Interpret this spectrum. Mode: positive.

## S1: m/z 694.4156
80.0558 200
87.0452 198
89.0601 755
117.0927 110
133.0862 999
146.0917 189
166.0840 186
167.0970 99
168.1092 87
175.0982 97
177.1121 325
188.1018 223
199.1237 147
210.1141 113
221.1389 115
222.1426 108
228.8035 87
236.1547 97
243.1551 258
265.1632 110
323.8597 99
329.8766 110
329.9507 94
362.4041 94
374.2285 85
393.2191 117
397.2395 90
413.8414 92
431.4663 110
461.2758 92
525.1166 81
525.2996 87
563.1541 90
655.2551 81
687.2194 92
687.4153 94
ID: Small ions: 146.0917 C5H12N3O2+, 117.0927 C6H13O2+, 89.0601 C4H9O2+, 87.0452 C4H7O2+. No formula scored well. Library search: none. Elutes at 4.3 min.

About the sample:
Organism: Homo sapiens
Instrument: impact
Material: feces
Extract: ethanol-water (9:1)
Method: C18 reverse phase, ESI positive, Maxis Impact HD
Time: day 24
Clinical group: healthy
Project: Malawi Legume Study
